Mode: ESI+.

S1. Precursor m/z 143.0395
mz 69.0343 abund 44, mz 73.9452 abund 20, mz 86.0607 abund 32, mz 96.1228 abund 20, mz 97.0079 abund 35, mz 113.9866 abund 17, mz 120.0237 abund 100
No annotation. Observed at 9.5 min.

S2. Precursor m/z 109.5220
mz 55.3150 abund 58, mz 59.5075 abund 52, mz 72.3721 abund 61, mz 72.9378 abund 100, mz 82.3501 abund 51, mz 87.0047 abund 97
Reads as inorganic or metal-containing ion. This scan alone may not settle the call. Confidence 0.78. Observed at 9.5 min.

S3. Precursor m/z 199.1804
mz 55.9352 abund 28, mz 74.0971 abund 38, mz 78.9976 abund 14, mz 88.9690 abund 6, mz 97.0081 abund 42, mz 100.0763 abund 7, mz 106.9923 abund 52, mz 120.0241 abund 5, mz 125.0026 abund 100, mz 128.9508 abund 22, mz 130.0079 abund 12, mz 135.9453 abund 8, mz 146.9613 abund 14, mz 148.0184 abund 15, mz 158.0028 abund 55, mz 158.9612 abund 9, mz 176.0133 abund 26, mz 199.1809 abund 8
Tentative composition C11H23N2O+. Some main peaks are unassigned, so the spectrum may be mixed. Observed at 9.6 min.

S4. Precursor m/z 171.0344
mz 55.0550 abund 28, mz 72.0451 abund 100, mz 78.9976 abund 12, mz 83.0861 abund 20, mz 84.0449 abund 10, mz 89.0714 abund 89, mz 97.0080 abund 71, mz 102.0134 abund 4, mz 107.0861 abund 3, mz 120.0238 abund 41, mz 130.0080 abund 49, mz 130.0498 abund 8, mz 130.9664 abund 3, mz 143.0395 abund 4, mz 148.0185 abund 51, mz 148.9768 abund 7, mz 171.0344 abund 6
No confident match or formula. Observed at 9.6 min.

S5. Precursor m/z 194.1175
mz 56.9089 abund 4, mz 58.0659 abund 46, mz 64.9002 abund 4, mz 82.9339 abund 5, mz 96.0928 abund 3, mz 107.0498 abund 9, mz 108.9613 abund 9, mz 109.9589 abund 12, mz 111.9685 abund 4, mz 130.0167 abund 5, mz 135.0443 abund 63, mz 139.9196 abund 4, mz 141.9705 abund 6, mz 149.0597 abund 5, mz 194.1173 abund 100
Ion C11H16NO2+, likely [M+H]+ of C11H15NO2; structure open. This scan alone may not settle the call. Confidence 0.86. Observed at 9.6 min.
Peak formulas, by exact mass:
  194.1173: precursor
  149.0597: C9H9O2+ (loss of C2H7N)
  135.0443: C8H7O2+ (loss of C3H9N)
  107.0498: C7H7O+ (loss of C4H9NO)
  58.0659: C3H8N+ (loss of C8H8O2)

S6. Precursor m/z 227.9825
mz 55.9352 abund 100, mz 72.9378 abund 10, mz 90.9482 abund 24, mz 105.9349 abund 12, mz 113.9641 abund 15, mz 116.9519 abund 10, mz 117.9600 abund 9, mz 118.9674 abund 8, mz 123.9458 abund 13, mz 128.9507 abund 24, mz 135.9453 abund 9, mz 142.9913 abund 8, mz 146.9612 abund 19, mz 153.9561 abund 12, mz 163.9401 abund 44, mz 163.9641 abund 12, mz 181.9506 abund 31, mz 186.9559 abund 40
Reads as inorganic or metal-containing ion. Confidence 0.80. Observed at 9.6 min.

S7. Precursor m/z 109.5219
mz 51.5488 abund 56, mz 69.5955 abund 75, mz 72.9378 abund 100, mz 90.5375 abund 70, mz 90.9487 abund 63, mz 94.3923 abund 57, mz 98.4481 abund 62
Reads as inorganic or metal-containing ion. This scan alone may not settle the call. Confidence 0.78. Observed at 9.6 min.

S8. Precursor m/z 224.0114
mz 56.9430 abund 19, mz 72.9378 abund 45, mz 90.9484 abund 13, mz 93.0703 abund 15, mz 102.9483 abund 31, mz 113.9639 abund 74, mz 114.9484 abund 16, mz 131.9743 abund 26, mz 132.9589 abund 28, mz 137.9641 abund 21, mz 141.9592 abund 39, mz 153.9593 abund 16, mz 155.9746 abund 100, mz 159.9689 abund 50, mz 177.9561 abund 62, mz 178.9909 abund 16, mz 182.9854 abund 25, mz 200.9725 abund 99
Reads as inorganic or metal-containing ion. Confidence 0.80. Observed at 9.6 min.

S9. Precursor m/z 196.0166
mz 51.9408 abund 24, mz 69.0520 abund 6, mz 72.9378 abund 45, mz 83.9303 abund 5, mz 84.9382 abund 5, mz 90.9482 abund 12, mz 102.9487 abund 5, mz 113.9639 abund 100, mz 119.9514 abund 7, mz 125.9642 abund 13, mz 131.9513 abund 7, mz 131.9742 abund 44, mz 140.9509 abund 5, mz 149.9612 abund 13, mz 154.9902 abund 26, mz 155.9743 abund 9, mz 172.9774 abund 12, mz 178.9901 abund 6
Reads as inorganic or metal-containing ion. Confidence 0.80. Observed at 9.7 min.

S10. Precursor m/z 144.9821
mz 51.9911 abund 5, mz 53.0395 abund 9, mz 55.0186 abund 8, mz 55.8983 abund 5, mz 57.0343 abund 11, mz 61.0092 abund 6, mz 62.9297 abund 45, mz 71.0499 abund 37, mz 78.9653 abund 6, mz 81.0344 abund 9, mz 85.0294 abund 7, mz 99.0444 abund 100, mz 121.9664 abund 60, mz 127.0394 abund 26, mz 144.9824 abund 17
Reads as inorganic or metal-containing ion. This scan alone may not settle the call. Confidence 0.78. Observed at 9.7 min.

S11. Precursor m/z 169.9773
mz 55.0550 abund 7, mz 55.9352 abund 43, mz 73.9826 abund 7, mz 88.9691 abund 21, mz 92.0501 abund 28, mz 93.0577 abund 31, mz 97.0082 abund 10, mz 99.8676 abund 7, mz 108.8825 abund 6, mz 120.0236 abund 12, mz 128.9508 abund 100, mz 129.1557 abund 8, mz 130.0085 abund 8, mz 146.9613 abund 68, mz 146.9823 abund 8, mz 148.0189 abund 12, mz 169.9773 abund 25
Reads as inorganic or metal-containing ion. Confidence 0.80. Observed at 9.7 min.

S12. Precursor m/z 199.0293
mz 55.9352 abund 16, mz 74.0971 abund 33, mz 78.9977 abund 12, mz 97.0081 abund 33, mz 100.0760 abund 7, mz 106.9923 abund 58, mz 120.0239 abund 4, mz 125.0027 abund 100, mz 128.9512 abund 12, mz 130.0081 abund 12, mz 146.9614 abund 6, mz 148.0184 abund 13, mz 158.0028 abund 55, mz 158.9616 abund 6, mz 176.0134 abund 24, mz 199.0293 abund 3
No confident match or formula. Observed at 9.8 min.

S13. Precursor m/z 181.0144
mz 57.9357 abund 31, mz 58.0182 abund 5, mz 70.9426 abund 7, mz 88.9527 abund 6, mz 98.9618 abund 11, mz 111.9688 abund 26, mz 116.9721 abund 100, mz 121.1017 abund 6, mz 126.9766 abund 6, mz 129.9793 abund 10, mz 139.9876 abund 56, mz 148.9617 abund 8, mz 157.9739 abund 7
Reads as inorganic or metal-containing ion. Confidence 0.80. Observed at 9.8 min.

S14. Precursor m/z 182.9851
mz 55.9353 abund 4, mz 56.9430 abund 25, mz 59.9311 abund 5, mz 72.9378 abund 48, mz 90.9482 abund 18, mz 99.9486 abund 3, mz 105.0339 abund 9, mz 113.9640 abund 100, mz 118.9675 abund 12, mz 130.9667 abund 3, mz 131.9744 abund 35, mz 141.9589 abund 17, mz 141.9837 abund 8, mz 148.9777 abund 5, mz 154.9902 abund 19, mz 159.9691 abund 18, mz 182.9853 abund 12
Reads as inorganic or metal-containing ion. Confidence 0.80. Observed at 9.8 min.

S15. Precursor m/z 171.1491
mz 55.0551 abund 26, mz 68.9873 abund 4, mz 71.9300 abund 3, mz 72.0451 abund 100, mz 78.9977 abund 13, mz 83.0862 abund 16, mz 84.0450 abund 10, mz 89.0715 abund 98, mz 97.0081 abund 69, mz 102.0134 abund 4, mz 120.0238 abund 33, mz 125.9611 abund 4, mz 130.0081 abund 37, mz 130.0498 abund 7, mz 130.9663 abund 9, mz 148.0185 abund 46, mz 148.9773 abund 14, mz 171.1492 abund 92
Ion C9H19N2O+, likely [M+H]+ of C9H18N2O; structure open. Confidence 0.79. Observed at 9.8 min.
Chance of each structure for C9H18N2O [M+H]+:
  3-Cyclohexyl-1,1-dimethylurea, CN(C)C(=O)NC1CCCCC1 0.43
  none of these 0.57
Peak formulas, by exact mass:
  171.1492: precursor
  89.0715: C3H9N2O+ (loss of C6H10)
  84.0450: C4H6NO+ (loss of C5H13N)
  83.0862: C6H11+ (loss of C3H8N2O)
  72.0451: C3H6NO+ (loss of C6H13N)
  55.0551: C4H7+ (loss of C5H12N2O)

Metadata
Organism: Mus musculus domesticus
Instrument: Q Exactive
Study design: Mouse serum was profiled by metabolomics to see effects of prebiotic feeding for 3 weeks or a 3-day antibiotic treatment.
This injection: material: serum
Study: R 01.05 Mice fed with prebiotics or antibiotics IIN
